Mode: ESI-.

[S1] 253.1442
peaks = [(77.0286,19),(98.2157,18),(128.4691,15),(209.1544,100,"C13H21O2-")]
Ion C14H21O4-, likely [M-H]- of C14H22O4; structure open. This scan alone may not settle the call. Confidence 0.75. The spectrum may be mixed. Elutes at 9.5 min. Energy setting: 30.
Ranked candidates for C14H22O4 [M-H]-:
- C=C1C(=O)OC(CCCCCCCC)C1C(=O)O (0.23)
- 4-methyl-2-octyl-5-oxo-2H-furan-3-carboxylic acid, CCCCCCCCC1OC(=O)C(C)=C1C(=O)O (0.04)
- not listed (0.73)

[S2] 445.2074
peaks = [(56.8659,21),(59.0137,100,"C2H3O2-"),(103.8969,20),(114.1601,20)]
Tentative composition C21H33O10-. This scan alone may not settle the call. Confidence 0.85. The spectrum may be mixed. Elutes at 9.4 min. Energy setting: 30.

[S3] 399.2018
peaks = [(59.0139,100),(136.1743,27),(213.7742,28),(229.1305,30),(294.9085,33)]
Tentative composition C20H31O8-. The spectrum may be mixed. Elutes at 9.4 min. Energy setting: 30.

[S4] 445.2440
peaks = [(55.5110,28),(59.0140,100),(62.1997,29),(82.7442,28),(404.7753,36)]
Composition C22H37O9-; not identified further. This scan alone may not settle the call. Some main peaks are unassigned, so the spectrum may be mixed. The spectrum may be mixed. Elutes at 9.5 min. Energy setting: 30.

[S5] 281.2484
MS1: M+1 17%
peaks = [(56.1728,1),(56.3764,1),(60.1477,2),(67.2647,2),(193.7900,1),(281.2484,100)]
Tentative composition C18H33O2-. This scan alone may not settle the call. Elutes at 9.4 min. Energy setting: 30.

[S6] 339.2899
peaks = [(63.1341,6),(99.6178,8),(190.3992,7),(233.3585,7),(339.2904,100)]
Tentative composition C21H39O3-. This scan alone may not settle the call. The spectrum may be mixed. Elutes at 9.4 min. Energy setting: 30.

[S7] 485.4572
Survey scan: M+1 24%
peaks = [(59.0138,100,"C2H3O2-"),(64.9032,6),(216.1992,5),(401.2781,6),(445.2805,7)]
Tentative composition C30H61O4-. Confidence 0.64. Elutes at 9.5 min. Energy setting: 30.

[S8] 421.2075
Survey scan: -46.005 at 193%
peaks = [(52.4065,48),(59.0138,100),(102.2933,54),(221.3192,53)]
Tentative composition C19H33O10-. This scan alone may not settle the call. Some main peaks are unassigned, so the spectrum may be mixed. Elutes at 9.5 min. Energy setting: 30.

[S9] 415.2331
peaks = [(51.7317,18),(58.1224,19),(59.0137,100,"C2H3O2-"),(81.6949,18),(87.0090,35,"C3H3O3-")]
Composition C21H35O8-; not identified further. Confidence 0.99. The spectrum may be mixed. Elutes at 9.5 min. Energy setting: 30.

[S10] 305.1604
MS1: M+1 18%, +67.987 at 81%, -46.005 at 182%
peaks = [(59.0140,100,"C2H3O2-"),(84.4067,29),(113.0609,33,"C6H9O2-"),(159.3443,34)]
Composition C14H25O7-; not identified further. This scan alone may not settle the call. Confidence 0.95. Elutes at 9.4 min. Energy setting: 30.

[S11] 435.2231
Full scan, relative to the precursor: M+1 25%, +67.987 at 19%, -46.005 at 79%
peaks = [(59.0137,100,"C2H3O2-"),(97.0654,56,"C6H9O-"),(106.7527,44)]
Tentative composition C20H35O10-. This scan alone may not settle the call. Confidence 0.83. Elutes at 9.5 min. Energy setting: 30.

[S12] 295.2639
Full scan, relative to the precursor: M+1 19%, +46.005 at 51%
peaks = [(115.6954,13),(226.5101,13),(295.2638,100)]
Composition C19H35O2-; not identified further. This scan alone may not settle the call. Elutes at 9.5 min. Energy setting: 30.

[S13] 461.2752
peaks = [(59.0138,100,"C2H3O2-"),(100.4627,17),(104.2329,18),(113.0608,23,"C6H9O2-"),(135.8113,18),(356.4777,16)]
Tentative composition C23H41O9-. Another ion of the same compound would help confirm this. Confidence 0.77. The spectrum may be mixed. Elutes at 9.4 min. Energy setting: 30.

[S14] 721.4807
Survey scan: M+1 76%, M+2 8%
peaks = [(110.9854,12,"CH4O4P-"),(257.2284,24),(269.2481,71,"C17H33O2-"),(301.2172,100,"C20H29O2-"),(303.0542,5),(437.2702,9),(721.4822,5,"C41H70O8P- (precursor)")]
Tentative composition C41H70O8P-. Confidence 0.65. Elutes at 9.4 min. Energy setting: 30.
Ranked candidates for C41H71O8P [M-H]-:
- CCC=CCC=CCC=CCC=CCC=CCCCC(=O)OC(COC(=O)CCCCCCCCCCCCCCCC)COP(=O)(O)OC (0.15)
- not listed (0.85)

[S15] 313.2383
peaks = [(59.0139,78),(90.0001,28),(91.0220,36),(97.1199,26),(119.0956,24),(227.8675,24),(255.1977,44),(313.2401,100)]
Tentative composition C18H33O4-. The spectrum may be mixed. Elutes at 9.5 min. Energy setting: 30.

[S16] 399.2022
peaks = [(59.0138,100,"C2H3O2-"),(60.8917,44)]
Composition C20H31O8-; not identified further. This scan alone may not settle the call. Confidence 0.94. The spectrum may be mixed. Elutes at 9.5 min. Energy setting: 30.

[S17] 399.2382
peaks = [(59.0139,100,"C2H3O2-"),(63.4019,31),(240.6767,31),(314.5829,34)]
Composition C21H35O7-; not identified further. This scan alone may not settle the call. Confidence 0.92. The spectrum may be mixed. Elutes at 9.4 min. Energy setting: 30.

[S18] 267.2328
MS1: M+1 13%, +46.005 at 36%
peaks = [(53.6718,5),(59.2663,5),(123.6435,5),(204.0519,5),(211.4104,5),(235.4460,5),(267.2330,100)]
Composition C17H31O2-; not identified further. May be an in-source fragment. Elutes at 9.4 min. Energy setting: 30.

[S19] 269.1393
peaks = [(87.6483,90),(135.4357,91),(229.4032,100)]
Tentative composition C14H21O5-. This scan alone may not settle the call. The spectrum may be mixed. Elutes at 9.4 min. Energy setting: 30.

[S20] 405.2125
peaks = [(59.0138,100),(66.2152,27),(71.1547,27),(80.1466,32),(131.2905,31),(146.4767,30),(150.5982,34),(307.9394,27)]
Composition C19H33O9-; not identified further. This scan alone may not settle the call. Some main peaks are unassigned, so the spectrum may be mixed. The spectrum may be mixed. Elutes at 9.5 min. Energy setting: 30.

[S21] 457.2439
peaks = [(53.8345,25),(56.6599,23),(59.0137,100,"C2H3O2-"),(67.3545,19),(109.1561,20)]
Tentative composition C23H37O9-. This scan alone may not settle the call. Confidence 0.85. The spectrum may be mixed. Elutes at 9.4 min. Energy setting: 30.

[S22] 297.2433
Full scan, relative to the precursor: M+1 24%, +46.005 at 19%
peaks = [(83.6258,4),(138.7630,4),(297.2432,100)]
Composition C18H33O3-; not identified further. This scan alone may not settle the call. Elutes at 9.4 min. Energy setting: 30.

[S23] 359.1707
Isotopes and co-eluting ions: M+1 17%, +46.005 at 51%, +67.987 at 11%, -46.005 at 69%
peaks = [(50.5429,14),(56.6381,14),(59.0137,100,"C2H3O2-"),(60.6331,14),(64.2466,15),(84.1077,15),(85.1953,16)]
Composition C17H27O8-; not identified further. This scan alone may not settle the call. Confidence 0.97. Elutes at 9.5 min. Energy setting: 30.

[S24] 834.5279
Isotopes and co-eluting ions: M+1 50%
peaks = [(141.0276,9),(257.2271,19,"C19H29-"),(295.2638,54,"C19H35O2-"),(301.2166,100,"C20H29O2-"),(301.2520,11),(367.0606,10)]
Tentative composition C46H77NO10P-. This scan alone may not settle the call. Confidence 0.88. Elutes at 9.5 min. Energy setting: 30.

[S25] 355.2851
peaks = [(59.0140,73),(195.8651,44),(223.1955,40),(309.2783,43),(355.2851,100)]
Composition C21H39O4-; not identified further. The spectrum may be mixed. Elutes at 9.5 min. Energy setting: 30.

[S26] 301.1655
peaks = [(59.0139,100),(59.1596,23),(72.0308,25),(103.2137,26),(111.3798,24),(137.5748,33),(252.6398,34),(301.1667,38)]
Composition C15H25O6-; not identified further. This scan alone may not settle the call. Some main peaks are unassigned, so the spectrum may be mixed. The spectrum may be mixed. Elutes at 9.5 min. Energy setting: 30.

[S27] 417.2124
peaks = [(59.0138,100,"C2H3O2-"),(78.4980,9),(78.6167,9),(106.0001,9)]
Composition C20H33O9-; not identified further. This scan alone may not settle the call. Confidence 0.92. The spectrum may be mixed. Elutes at 9.4 min. Energy setting: 30.

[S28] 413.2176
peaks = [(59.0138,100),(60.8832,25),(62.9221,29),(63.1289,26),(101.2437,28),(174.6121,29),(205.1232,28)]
Tentative composition C21H33O8-. Some main peaks are unassigned, so the spectrum may be mixed. The spectrum may be mixed. Elutes at 9.4 min. Energy setting: 30.

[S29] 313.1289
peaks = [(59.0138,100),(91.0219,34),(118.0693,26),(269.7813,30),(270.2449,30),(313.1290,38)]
Tentative composition C15H21O7-. This scan alone may not settle the call. The spectrum may be mixed. Elutes at 9.4 min. Energy setting: 30.

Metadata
Species: Caenorhabditis elegans
MS platform: Thermo Orbitrap ID-X Tribrid
Study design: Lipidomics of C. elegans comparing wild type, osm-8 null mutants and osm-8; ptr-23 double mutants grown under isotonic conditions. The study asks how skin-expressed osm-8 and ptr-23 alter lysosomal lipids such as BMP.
Sample: genotype: wild type; medium: NGM plates with OP50, 51 mM NaCl; method: negative mode lipidomics, C18; time: day 1 adult; material: whole worms (day 1 adults)
Study: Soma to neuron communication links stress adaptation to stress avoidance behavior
